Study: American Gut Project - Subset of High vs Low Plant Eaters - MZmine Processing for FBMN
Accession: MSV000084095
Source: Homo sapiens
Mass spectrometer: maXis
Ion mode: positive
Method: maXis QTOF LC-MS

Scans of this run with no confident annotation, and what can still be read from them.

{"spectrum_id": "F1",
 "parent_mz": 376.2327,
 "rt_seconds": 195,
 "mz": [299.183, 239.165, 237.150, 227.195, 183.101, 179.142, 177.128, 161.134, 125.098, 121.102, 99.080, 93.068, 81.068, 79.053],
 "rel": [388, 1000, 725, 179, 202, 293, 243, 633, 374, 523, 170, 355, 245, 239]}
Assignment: Ion formula probably C18H34NO7+.

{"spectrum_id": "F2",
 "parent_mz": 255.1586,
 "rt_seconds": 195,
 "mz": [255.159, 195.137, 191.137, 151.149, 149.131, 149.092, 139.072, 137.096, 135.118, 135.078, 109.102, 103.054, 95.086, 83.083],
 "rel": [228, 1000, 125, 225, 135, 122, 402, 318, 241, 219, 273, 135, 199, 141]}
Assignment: Ion formula probably C14H23O4+. A better scan would help confirm this.

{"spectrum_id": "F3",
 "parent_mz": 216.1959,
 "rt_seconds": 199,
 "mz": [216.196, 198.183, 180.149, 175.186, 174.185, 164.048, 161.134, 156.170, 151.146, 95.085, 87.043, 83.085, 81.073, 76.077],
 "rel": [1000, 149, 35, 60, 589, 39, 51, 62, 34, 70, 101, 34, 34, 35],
 "ion": ["C12H26NO2+ (precursor)", "", "", "", "C10H24NO+ (C2H2O lost)", "", "", "", "", "C7H11+", "C4H7O2+", "C6H11+", "", ""]}
Assignment: Ion C12H26NO2+, likely [M+H]+ of C12H25NO2; structure open. A better scan would help confirm this.
Candidates for C12H25NO2 [M+H]+, with the chance of each: CC(=O)NCCCCCCCCCCO (in silico): 13%; CCCCCCCCN(CCO)C(C)=O (in silico): 4%; not listed: 83%

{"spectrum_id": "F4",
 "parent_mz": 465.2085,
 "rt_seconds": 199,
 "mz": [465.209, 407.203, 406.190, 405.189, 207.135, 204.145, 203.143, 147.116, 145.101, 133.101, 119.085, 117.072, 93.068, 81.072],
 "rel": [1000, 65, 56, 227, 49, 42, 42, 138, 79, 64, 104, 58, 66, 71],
 "ion": ["C22H34NaO9+ (precursor)", "", "", "", "C11H20NaO2+", "", "C14H19O+", "C11H15+", "C11H13+", "C10H13+", "C9H11+", "", "", ""]}
Assignment: Ion formula probably C22H34NaO9+.

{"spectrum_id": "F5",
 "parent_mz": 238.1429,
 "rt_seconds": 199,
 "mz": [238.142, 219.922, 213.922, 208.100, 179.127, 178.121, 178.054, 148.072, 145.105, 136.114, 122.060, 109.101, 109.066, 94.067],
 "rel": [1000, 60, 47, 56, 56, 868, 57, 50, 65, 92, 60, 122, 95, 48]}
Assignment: Ion formula C13H20NO3+; adduct and structure open. A better scan would help confirm this.

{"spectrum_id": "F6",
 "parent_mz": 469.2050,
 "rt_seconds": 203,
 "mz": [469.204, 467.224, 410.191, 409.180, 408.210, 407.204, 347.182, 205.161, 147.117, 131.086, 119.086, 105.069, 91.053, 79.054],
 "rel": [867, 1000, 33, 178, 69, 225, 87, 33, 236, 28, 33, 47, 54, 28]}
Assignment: Ion formula C21H34NaO10+; adduct and structure open. Another ion of the same compound would help confirm this.

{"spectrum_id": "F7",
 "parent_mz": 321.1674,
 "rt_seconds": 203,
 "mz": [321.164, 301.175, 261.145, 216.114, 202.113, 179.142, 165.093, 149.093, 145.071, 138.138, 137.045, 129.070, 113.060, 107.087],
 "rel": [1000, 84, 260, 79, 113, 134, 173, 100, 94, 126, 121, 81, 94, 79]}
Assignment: Precursor loses C2H4O2 to 261.145. By mass alone: 129.070 C10H9+, 113.060 C6H9O2+.

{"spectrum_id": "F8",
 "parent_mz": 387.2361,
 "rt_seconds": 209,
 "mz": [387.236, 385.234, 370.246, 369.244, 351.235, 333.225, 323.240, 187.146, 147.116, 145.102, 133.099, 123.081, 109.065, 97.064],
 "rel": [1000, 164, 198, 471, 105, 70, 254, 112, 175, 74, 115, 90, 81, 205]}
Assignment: By mass alone: 147.116 C11H15+, 145.102 C11H13+.
